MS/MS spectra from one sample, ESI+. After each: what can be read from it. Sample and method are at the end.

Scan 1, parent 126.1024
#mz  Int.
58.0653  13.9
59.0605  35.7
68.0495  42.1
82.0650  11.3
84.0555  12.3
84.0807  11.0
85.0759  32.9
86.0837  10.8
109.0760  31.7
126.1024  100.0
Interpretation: Mass differences fit NH3 to 109.0760, C3H6 to 84.0555. Small ions: 85.0759 C4H9N2+, 84.0807 C5H10N+, 84.0555 C3H6N3+, 82.0650 C5H8N+, 68.0495 C4H6N+, 59.0605 C2H7N2+, 58.0653 C3H8N+. Possible markers: 84.0807 (lysine or pipecolate immonium). It comes off at 62 s.

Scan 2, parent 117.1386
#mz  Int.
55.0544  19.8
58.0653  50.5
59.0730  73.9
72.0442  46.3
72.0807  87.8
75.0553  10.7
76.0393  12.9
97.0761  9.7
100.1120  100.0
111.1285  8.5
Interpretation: Possibly a dimer of the ion at 59.0730. Mass differences fit NH3 to 100.1120, C2H7N to 72.0807, C3H9N to 58.0653. Small ions: 72.0807 C4H10N+, 58.0653 C3H8N+. It comes off at 63 s.

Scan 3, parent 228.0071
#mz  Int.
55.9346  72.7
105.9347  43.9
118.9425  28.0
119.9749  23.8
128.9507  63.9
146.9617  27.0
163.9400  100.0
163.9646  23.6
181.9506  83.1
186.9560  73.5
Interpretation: Likely inorganic or metal-containing ion. Estimated probability 0.80. It comes off at 63 s.

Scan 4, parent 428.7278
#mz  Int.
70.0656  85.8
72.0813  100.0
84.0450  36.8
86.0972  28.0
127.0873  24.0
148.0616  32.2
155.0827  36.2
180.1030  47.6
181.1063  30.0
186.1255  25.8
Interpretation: Small ions: 155.0827 C7H11N2O2+, 86.0972 C5H12N+, 84.0450 C4H6NO+, 72.0813 C4H10N+, 70.0656 C4H8N+. Possible markers: 86.0972 (leucine or isoleucine immonium), 84.0450 (glutamate or glutamine fragment), 70.0656 (proline immonium). It comes off at 238 s.

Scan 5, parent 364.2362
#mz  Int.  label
95.0861  14.6  C7H11+
97.0656  16.5  C6H9O+
121.0296  22.6  C7H5O2+
121.0654  13.5  C8H9O+
123.0451  100.0  C7H7O2+
126.0229  18.1
147.0453  26.8  C9H7O2+
149.0608  27.2  C9H9O2+
165.0558  52.4  C9H9O3+ loss of C8H25NO4
364.2354  15.2  C17H34NO7+ precursor
Interpretation: Tentative composition C17H34NO7+. Another ion of the same compound would help confirm this. Estimated probability 0.78. It comes off at 264 s.

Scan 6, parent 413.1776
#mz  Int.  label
107.0499  28.6  C7H7O+
122.0973  76.8  C8H12N+
126.0923  5.9  C7H12NO+
153.0194  5.9  C7H5O4+
164.1082  13.3  C10H14NO+
182.1189  100.0  C10H16NO2+
247.1820  20.5  C15H23N2O+ loss of C4H6O5S
277.0358  12.1
283.1128  6.2  C13H19N2O3S+ loss of C6H10O3
307.2037  68.8  C17H27N2O3+ loss of C2H2O3S
Interpretation: Tentative composition C19H29N2O6S+. Estimated probability 0.53. It comes off at 271 s.

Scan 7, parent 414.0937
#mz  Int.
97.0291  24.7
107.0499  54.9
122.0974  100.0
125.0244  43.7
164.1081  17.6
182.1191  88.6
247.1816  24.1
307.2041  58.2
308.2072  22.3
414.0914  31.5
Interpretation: Tentative composition C21H17O9+. What was isolated is the M+1 isotope of that ion. It comes off at 277 s.

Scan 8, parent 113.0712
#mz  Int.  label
54.0342  16.5  C3H4N+ loss of C2H5NO
56.0498  6.0  C3H6N+ loss of C2H3NO
58.0654  4.2  C3H8N+ loss of C2HNO
70.0653  46.2  C4H8N+ loss of HNCO
71.0604  7.5  C3H7N2+ loss of C2H2O
72.0809  6.7
83.0604  100.0  C4H7N2+ loss of CH2O
95.0606  5.8  C5H7N2+ loss of H2O
96.0808  43.0
113.0712  21.3  C5H9N2O+ precursor
Interpretation: Ion C5H9N2O+, likely [M+H]+ of C5H8N2O; structure open. Estimated probability 0.76. It comes off at 520 s.

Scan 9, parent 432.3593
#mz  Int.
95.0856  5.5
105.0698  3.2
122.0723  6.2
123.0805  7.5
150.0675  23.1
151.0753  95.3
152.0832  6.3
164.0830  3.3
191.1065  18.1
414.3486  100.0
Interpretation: Tentative composition C28H47O3+. What was isolated is the M+1 isotope of that ion. It comes off at 552 s.

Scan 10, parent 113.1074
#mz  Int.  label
54.0341  15.2  C3H4N+ loss of C3H9N
56.0498  13.5  C3H6N+ loss of C3H7N
58.0654  12.3  C3H8N+ loss of C3H5N
70.0652  82.0  C4H8N+ loss of C2H5N
71.0603  11.1  C3H7N2+ loss of C3H6
72.0807  15.2  C4H10N+ loss of C2H3N
83.0604  100.0  C4H7N2+ loss of C2H6
95.0603  8.6
96.0808  82.2  C6H10N+ loss of NH3
113.1073  58.8  C6H13N2+ precursor
Interpretation: Ion C6H13N2+, likely [M+H]+ of C6H12N2; structure open. Estimated probability 0.89. It comes off at 583 s.

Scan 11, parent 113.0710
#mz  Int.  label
54.0341  19.2  C3H4N+ loss of C2H5NO
56.0497  10.2  C3H6N+ loss of C2H3NO
58.0654  11.6  C3H8N+ loss of C2HNO
69.0447  8.8  C3H5N2+ loss of C2H4O
70.0652  77.1  C4H8N+ loss of HNCO
71.0604  9.0  C3H7N2+ loss of C2H2O
72.0809  16.8
83.0604  100.0  C4H7N2+ loss of CH2O
96.0808  74.8
113.0710  34.4  C5H9N2O+ precursor
Interpretation: Ion C5H9N2O+, likely [M+H]+ of C5H8N2O; structure open. Estimated probability 0.75. It comes off at 594 s.

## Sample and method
Sample origin: Mus musculus
Acquired on: Q Exactive
Study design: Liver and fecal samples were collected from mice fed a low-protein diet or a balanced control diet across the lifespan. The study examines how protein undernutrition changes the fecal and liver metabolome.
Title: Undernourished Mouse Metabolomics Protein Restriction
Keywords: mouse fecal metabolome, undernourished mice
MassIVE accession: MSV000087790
